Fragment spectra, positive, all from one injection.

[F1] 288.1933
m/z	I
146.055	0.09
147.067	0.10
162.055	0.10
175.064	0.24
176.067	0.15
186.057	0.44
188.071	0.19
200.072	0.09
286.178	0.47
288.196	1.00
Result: The ion is C18H26NO2+. Eluted at 6.2 min.

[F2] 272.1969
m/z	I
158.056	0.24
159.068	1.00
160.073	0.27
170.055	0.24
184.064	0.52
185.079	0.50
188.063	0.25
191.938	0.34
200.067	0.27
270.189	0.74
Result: Probably not a sample metabolite as such: magnesium adduct ion, MgC13H27N3Na+. This scan alone may not settle the call. (p = 0.70). Eluted at 6.3 min.

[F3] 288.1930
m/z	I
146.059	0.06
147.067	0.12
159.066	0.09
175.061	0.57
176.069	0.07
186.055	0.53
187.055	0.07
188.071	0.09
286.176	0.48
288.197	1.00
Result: The ion is C18H26NO2+. Eluted at 6.3 min.

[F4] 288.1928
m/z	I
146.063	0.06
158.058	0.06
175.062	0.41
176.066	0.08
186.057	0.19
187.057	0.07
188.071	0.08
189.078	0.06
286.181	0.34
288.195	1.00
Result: The ion is C18H26NO2+. Eluted at 6.4 min.

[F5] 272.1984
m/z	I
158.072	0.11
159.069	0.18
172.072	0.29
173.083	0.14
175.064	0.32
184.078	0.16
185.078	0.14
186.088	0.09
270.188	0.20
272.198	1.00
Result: Ion C18H26NO+, likely [M+H]+ of C18H25NO; structure open. Eluted at 6.5 min.

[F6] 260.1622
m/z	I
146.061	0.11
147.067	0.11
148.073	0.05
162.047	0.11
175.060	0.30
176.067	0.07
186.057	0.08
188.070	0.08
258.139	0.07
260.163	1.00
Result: Ion formula probably C16H22NO2+. Eluted at 6.6 min.

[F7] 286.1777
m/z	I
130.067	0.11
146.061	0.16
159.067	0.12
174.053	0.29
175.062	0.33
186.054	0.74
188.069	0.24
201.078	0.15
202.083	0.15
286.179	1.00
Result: Ion C18H24NO2+, likely [M+H]+ of C18H23NO2; structure open. (p = 0.74). Eluted at 6.7 min.
Candidates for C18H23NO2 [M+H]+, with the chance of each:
1-hydroxy-2-(non-1-en-1-yl)quinolin-4-one, CCCCCCCC=Cc1cc(=O)c2ccccc2n1O: 0.19
1-hydroxy-2-[(E)-non-2-enyl]quinolin-4-one, CCCCCCC=CCc1cc(=O)c2ccccc2n1O: 0.04
not listed: 0.77
Fragment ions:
m/z 286.179 C18H24NO2+ precursor
m/z 188.069 C11H10NO2+ loss of C7H14
m/z 186.054 C11H8NO2+
m/z 174.053 C10H8NO2+
m/z 146.061 C9H8NO+
m/z 130.067 C9H8N+

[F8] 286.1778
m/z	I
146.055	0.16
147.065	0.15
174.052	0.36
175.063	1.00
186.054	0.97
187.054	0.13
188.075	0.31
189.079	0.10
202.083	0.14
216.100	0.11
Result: Ion C18H24NO2+, likely [M+H]+ of C18H23NO2; structure open. (p = 0.72). Eluted at 6.8 min.
Candidates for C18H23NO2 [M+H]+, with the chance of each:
1-hydroxy-2-(non-1-en-1-yl)quinolin-4-one, CCCCCCCC=Cc1cc(=O)c2ccccc2n1O: 0.18
1-hydroxy-2-[(E)-non-2-enyl]quinolin-4-one, CCCCCCC=CCc1cc(=O)c2ccccc2n1O: 0.04
not listed: 0.78
Fragment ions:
m/z 216.100 C13H14NO2+ loss of C5H10
m/z 186.054 C11H8NO2+

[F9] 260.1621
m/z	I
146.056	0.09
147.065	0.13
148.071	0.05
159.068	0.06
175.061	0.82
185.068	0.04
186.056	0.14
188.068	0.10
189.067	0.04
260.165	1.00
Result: Ion C16H22NO2+, likely [M+H]+ of C16H21NO2; structure open. (p = 0.77). Eluted at 7.0 min.
Candidates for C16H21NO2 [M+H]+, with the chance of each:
2-heptyl-3-hydroxy-4(1H)-Quinolone, CCCCCCCc1nc2ccccc2c(O)c1O: 0.18
not listed: 0.82

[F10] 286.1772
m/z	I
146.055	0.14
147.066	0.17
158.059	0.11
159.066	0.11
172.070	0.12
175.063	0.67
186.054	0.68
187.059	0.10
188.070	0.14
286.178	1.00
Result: Ion C18H24NO2+, likely [M+H]+ of C18H23NO2; structure open. (p = 0.75). Eluted at 7.0 min.
Candidates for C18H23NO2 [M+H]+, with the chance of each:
1-hydroxy-2-(non-1-en-1-yl)quinolin-4-one, CCCCCCCC=Cc1cc(=O)c2ccccc2n1O: 0.19
1-hydroxy-2-[(E)-non-2-enyl]quinolin-4-one, CCCCCCC=CCc1cc(=O)c2ccccc2n1O: 0.04
not listed: 0.77
Fragment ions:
m/z 286.178 C18H24NO2+ precursor
m/z 188.070 C11H10NO2+ loss of C7H14
m/z 186.054 C11H8NO2+
m/z 158.059 C10H8NO+

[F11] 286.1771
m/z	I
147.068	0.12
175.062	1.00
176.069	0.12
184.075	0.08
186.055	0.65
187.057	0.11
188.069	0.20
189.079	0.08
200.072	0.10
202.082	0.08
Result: Ion C18H24NO2+, likely [M+H]+ of C18H23NO2; structure open. (p = 0.75). Eluted at 7.0 min.
Candidates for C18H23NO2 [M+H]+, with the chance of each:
1-hydroxy-2-(non-1-en-1-yl)quinolin-4-one, CCCCCCCC=Cc1cc(=O)c2ccccc2n1O: 0.19
1-hydroxy-2-[(E)-non-2-enyl]quinolin-4-one, CCCCCCC=CCc1cc(=O)c2ccccc2n1O: 0.04
not listed: 0.77
Fragment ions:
m/z 200.072 C12H10NO2+ loss of C6H14
m/z 188.069 C11H10NO2+ loss of C7H14
m/z 186.055 C11H8NO2+
m/z 184.075 C12H10NO+
m/z 176.069 C10H10NO2+

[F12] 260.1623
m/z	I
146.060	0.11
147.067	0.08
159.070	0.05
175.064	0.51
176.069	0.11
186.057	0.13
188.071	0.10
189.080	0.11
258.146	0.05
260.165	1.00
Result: Ion C16H22NO2+, likely [M+H]+ of C16H21NO2; structure open. (p = 0.77). Eluted at 7.1 min.
Candidates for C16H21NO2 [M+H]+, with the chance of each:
2-heptyl-3-hydroxy-4(1H)-Quinolone, CCCCCCCc1nc2ccccc2c(O)c1O: 0.18
not listed: 0.82
Fragment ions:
m/z 260.165 C16H22NO2+ precursor
m/z 188.071 C11H10NO2+ loss of C5H12
m/z 146.060 C9H8NO+

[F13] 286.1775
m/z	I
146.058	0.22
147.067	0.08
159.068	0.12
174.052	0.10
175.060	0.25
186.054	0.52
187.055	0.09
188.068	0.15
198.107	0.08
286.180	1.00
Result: Ion C18H24NO2+, likely [M+H]+ of C18H23NO2; structure open. (p = 0.75). Eluted at 7.1 min.
Candidates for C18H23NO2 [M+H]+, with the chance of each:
1-hydroxy-2-(non-1-en-1-yl)quinolin-4-one, CCCCCCCC=Cc1cc(=O)c2ccccc2n1O: 0.19
1-hydroxy-2-[(E)-non-2-enyl]quinolin-4-one, CCCCCCC=CCc1cc(=O)c2ccccc2n1O: 0.04
not listed: 0.77
Fragment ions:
m/z 286.180 C18H24NO2+ precursor
m/z 186.054 C11H8NO2+
m/z 146.058 C9H8NO+

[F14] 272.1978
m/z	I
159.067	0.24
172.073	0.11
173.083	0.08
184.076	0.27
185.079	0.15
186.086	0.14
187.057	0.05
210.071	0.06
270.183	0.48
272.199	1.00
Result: Probably not a sample metabolite as such: magnesium adduct ion, MgC13H27N3Na+. This scan alone may not settle the call. (p = 0.57). Eluted at 7.1 min.

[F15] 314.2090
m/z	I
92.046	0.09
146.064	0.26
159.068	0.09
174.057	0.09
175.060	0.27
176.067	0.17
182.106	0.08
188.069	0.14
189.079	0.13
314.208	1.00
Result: Ion formula probably C20H28NO2+. Eluted at 7.1 min.

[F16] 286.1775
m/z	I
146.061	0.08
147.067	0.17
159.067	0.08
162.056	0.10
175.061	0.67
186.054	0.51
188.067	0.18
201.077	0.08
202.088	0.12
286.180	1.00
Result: Ion C18H24NO2+, likely [M+H]+ of C18H23NO2; structure open. (p = 0.75). Eluted at 7.2 min.
Candidates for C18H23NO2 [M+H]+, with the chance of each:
1-hydroxy-2-(non-1-en-1-yl)quinolin-4-one, CCCCCCCC=Cc1cc(=O)c2ccccc2n1O: 0.19
1-hydroxy-2-[(E)-non-2-enyl]quinolin-4-one, CCCCCCC=CCc1cc(=O)c2ccccc2n1O: 0.04
not listed: 0.77
Fragment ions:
m/z 286.180 C18H24NO2+ precursor
m/z 202.088 C12H12NO2+ loss of C6H12
m/z 186.054 C11H8NO2+
m/z 162.056 C9H8NO2+
m/z 146.061 C9H8NO+

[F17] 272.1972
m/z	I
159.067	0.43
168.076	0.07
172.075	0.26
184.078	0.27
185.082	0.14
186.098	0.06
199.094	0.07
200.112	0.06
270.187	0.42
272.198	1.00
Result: Probably not a sample metabolite as such: magnesium adduct ion, MgC13H27N3Na+. This scan alone may not settle the call. (p = 0.65). Eluted at 7.3 min.

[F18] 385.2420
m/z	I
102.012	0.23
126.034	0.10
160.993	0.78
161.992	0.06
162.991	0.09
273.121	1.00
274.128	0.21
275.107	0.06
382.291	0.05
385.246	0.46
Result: Ion C19H37N4S2+, likely [M+H]+ of C19H36N4S2; structure open. (p = 0.80). Eluted at 7.3 min.
Candidates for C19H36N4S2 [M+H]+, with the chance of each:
4,6-bis(octylsulfanyl)-1,3,5-triazin-2-amine, CCCCCCCCSc1nc(N)nc(SCCCCCCCC)n1: 0.23
6-(dioctylamino)-1H-1,3,5-triazine-2,4-dithione, CCCCCCCCN(CCCCCCCC)c1nc(=S)[nH]c(=S)[nH]1: 0.09
CCCCC(CC)CSc1nc(N)nc(SCC(CC)CCCC)n1 (in silico): 0.07
6-[bis(2-ethylhexyl)amino]-1H-1,3,5-triazine-2,4-dithione, CCCCC(CC)CN(CC(CC)CCCC)c1nc(=S)[nH]c(=S)[nH]1: 0.03
not listed: 0.58
Fragment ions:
m/z 385.246 C19H37N4S2+ precursor
m/z 273.121 C11H21N4S2+

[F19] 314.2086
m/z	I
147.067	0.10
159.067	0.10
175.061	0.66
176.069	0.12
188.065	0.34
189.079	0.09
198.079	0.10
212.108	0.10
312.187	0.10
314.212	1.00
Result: Probably not a sample metabolite as such: magnesium adduct ion, MgC16H33NOCl+. (p = 0.64). Eluted at 7.4 min.

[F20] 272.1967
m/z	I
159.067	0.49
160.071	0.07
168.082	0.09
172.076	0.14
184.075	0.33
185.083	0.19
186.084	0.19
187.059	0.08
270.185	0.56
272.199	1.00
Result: Probably not a sample metabolite as such: magnesium adduct ion, MgC13H27N3Na+. This scan alone may not settle the call. (p = 0.51). Eluted at 7.5 min.

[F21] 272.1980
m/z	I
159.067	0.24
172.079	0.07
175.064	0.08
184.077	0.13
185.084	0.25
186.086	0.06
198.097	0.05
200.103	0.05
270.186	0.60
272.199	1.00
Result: Probably not a sample metabolite as such: magnesium adduct ion, MgC13H27N3Na+. This scan alone may not settle the call. (p = 0.55). Eluted at 7.5 min.

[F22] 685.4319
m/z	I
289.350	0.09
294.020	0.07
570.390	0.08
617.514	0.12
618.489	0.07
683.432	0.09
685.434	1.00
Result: Ion formula probably C42H63NaO4P+. This ion alone may not settle the call. Eluted at 7.5 min.

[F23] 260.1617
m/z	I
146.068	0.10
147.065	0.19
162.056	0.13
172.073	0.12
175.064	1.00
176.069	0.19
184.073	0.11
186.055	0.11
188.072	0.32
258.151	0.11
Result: Ion C16H22NO2+, likely [M+H]+ of C16H21NO2; structure open. (p = 0.75). Eluted at 7.6 min.
Candidates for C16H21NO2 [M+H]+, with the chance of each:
2-heptyl-3-hydroxy-4(1H)-Quinolone, CCCCCCCc1nc2ccccc2c(O)c1O: 0.17
not listed: 0.83
Fragment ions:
m/z 188.072 C11H10NO2+ loss of C5H12
m/z 162.056 C9H8NO2+ loss of C7H14

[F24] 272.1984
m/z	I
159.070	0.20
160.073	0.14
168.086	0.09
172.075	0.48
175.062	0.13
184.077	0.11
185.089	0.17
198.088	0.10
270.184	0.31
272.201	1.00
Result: Ion C18H26NO+, likely [M+H]+ of C18H25NO; structure open. Eluted at 7.7 min.

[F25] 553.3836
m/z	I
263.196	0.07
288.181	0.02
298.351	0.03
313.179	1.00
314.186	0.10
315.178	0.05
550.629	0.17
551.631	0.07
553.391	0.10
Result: Ion formula probably C30H58NaO5S+. (p = 0.71). Eluted at 7.8 min.
Candidates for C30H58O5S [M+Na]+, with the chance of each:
Didodecyl 3,3'-sulphinylbispropionate, CCCCCCCCCCCCOC(=O)CC[S+]([O-])CCC(=O)OCCCCCCCCCCCC: 0.37
not listed: 0.63
Fragment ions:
m/z 553.391 C30H58NaO5S+ precursor
m/z 313.179 C15H30NaO3S+
m/z 263.196 C15H28NaO2+

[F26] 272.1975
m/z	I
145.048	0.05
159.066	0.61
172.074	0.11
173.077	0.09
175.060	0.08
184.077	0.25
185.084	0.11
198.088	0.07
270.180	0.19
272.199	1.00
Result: Probably not a sample metabolite as such: magnesium adduct ion, MgC13H27N3Na+. This scan alone may not settle the call. (p = 0.61). Eluted at 7.9 min.

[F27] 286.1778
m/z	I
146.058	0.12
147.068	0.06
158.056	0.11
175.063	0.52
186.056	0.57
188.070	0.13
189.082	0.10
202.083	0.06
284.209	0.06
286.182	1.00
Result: Ion C18H24NO2+, likely [M+H]+ of C18H23NO2; structure open. (p = 0.77). Eluted at 7.9 min.
Candidates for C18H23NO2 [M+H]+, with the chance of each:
1-hydroxy-2-(non-1-en-1-yl)quinolin-4-one, CCCCCCCC=Cc1cc(=O)c2ccccc2n1O: 0.14
1-hydroxy-2-[(E)-non-2-enyl]quinolin-4-one, CCCCCCC=CCc1cc(=O)c2ccccc2n1O: 0.06
not listed: 0.80
Fragment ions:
m/z 286.182 C18H24NO2+ precursor
m/z 188.070 C11H10NO2+ loss of C7H14
m/z 186.056 C11H8NO2+

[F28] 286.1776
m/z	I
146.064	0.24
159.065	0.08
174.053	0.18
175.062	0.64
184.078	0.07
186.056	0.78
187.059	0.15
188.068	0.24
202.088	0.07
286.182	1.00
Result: Ion formula probably C18H24NO2+. (p = 0.59). Eluted at 8.0 min.
Candidates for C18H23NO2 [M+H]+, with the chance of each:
1-hydroxy-2-(non-1-en-1-yl)quinolin-4-one, CCCCCCCC=Cc1cc(=O)c2ccccc2n1O: 0.14
1-hydroxy-2-[(E)-non-2-enyl]quinolin-4-one, CCCCCCC=CCc1cc(=O)c2ccccc2n1O: 0.09
not listed: 0.77
Fragment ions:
m/z 286.182 C18H24NO2+ precursor
m/z 202.088 C12H12NO2+ loss of C6H12
m/z 186.056 C11H8NO2+

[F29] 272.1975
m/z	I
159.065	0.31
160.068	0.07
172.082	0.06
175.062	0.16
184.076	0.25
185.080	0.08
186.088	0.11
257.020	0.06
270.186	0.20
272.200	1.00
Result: Probably not a sample metabolite as such: magnesium adduct ion, MgC13H27N3Na+. This scan alone may not settle the call. (p = 0.52). Eluted at 8.0 min.

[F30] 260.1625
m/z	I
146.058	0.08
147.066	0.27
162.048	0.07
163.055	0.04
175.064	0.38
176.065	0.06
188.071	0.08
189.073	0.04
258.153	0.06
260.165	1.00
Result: Ion C16H22NO2+, likely [M+H]+ of C16H21NO2; structure open. Eluted at 8.1 min.

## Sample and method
Organism: Pseudomonas aeruginosa
MS platform: microTOF LC
Sample: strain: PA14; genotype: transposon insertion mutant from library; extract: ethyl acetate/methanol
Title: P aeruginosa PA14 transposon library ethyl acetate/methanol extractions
